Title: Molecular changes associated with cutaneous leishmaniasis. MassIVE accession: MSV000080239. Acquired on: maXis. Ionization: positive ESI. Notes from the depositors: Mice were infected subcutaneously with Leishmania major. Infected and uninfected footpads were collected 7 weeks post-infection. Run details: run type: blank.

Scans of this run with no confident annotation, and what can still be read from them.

dict(id="S1", precursor_mz=432.2407, rt_seconds=211, mz_values=np.array([119.086, 107.086, 376.260, 135.082, 119.061, 120.087, 105.070, 292.204, 281.139, 79.057, 109.068, 91.055, 302.194, 132.051, 104.057, 136.087, 143.085, 103.049, 108.089, 169.103, 116.069, 390.281]), intensity_values=np.array([999, 810, 315, 255, 191, 171, 136, 135, 126, 118, 105, 101, 92, 69, 67, 65, 61, 60, 56, 56, 53, 53]), label=["C9H11+", "C8H11+", "", "C9H11O+", "", "", "C8H9+", "", "C15H21O5+ loss of C9H13NO", "", "", "C7H7+", "", "", "", "", "C11H11+", "", "", "C13H13+", "C5H10NO2+", ""])
-> Best ion formula, uncertain: C24H34NO6+. Estimated probability 0.57.

dict(id="S2", precursor_mz=399.3591, rt_seconds=227, mz_values=np.array([296.296, 297.299, 283.264, 399.360, 85.103, 81.069, 95.086, 91.058]), intensity_values=np.array([999, 219, 82, 47, 41, 40, 34, 33]), label=["C19H38NO+ loss of C4H9NO2", "", "C18H35O2+ loss of C5H12N2O", "C23H47N2O3+ precursor", "C6H13+", "C6H9+", "", ""])
-> [M+H]+ of C23H46N2O3; probably pendecamaine, CCCCCCCCCCCCCCCC(=O)NCCC[N+](C)(C)CC(=O)[O-] or a near isomer. Likely class: Carboxylic acids and derivatives. Estimated probability 0.77.
Structure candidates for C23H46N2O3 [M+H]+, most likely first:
  pendecamaine, CCCCCCCCCCCCCCCC(=O)NCCC[N+](C)(C)CC(=O)[O-] 0.77
  not listed 0.23

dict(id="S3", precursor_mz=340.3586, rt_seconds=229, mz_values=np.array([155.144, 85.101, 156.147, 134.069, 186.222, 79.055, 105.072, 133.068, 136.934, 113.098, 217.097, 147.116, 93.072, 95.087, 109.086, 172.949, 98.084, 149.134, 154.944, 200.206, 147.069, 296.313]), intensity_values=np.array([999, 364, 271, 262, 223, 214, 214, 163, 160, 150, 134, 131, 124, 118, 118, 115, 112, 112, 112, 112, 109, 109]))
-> Ranked ion formulas (unconfirmed): C22H46NO+ (47% of fragment height). Small ions: 95.087 C7H11+, 85.101 C6H13+, 79.055 C6H7+.

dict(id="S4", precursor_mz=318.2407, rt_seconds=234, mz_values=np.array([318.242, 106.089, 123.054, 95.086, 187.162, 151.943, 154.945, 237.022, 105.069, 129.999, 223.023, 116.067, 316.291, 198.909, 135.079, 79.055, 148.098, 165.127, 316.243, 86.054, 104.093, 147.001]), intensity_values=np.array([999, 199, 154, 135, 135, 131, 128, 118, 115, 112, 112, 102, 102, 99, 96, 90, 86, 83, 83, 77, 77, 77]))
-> Ion formula C18H33NNaO2+; adduct and structure open. This ion alone may not settle the call.

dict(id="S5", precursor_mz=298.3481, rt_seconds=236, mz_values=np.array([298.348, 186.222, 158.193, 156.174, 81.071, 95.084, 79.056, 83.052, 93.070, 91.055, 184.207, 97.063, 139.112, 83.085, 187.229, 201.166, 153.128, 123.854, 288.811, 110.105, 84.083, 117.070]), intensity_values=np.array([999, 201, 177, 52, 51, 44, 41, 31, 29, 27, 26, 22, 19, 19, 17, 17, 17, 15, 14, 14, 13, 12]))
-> Best ion formula, uncertain: C20H44N+.

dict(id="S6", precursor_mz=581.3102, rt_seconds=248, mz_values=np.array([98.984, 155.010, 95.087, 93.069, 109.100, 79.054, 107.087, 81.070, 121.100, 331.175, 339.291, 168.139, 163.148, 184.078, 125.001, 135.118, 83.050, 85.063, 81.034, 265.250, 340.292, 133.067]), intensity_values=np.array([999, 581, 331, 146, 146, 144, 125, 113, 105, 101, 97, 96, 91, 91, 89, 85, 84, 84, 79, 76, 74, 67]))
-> Small ions: 135.118 C10H15+, 107.087 C8H11+, 95.087 C7H11+.

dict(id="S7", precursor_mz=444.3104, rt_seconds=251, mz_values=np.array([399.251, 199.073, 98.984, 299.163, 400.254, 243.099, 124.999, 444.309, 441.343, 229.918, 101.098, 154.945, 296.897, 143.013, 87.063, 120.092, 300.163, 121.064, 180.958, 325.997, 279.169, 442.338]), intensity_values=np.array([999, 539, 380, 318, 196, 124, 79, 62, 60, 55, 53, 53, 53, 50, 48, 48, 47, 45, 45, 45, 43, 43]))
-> Mass differences fit C2H7N to 399.251. Small ions: 101.098 C6H13O+.

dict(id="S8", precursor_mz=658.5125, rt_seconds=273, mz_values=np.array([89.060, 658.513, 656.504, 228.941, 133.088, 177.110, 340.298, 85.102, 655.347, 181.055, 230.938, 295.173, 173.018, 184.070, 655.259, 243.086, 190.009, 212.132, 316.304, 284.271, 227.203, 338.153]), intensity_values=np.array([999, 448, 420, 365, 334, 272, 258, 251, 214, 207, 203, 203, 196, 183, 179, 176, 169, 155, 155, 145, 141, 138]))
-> Best ion formula, uncertain: C33H72NO11+.

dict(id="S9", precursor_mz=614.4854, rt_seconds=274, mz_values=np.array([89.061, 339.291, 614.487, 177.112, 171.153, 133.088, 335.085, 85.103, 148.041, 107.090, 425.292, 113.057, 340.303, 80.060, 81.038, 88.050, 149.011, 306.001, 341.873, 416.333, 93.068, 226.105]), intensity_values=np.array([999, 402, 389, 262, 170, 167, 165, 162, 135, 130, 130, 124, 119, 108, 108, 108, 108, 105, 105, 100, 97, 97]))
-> Best ion formula, uncertain: C31H68NO10+.

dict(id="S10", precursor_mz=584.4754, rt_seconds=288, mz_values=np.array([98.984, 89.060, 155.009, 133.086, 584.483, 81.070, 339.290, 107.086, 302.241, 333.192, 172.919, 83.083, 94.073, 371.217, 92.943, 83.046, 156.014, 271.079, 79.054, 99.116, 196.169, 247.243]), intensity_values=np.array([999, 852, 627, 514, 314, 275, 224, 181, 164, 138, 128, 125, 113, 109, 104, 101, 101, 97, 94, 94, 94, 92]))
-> Small ions: 99.116 C7H15+, 89.060 C4H9O2+. Possible markers: 89.060 (polyethylene glycol unit).

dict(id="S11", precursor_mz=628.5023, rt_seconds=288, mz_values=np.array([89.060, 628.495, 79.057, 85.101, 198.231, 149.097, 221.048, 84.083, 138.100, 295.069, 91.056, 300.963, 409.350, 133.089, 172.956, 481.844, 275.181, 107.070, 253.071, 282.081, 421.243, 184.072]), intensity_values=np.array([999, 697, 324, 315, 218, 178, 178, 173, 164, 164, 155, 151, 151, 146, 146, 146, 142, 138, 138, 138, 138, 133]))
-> Small ions: 107.070 C4H11O3+, 89.060 C4H9O2+, 85.101 C6H13+. Possible markers: 89.060 (polyethylene glycol unit).

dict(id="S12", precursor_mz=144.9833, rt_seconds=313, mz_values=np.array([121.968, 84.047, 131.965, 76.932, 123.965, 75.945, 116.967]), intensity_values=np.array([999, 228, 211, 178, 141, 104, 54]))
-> Likely inorganic or metal-containing ion. A better scan would help confirm this. Estimated probability 0.67.
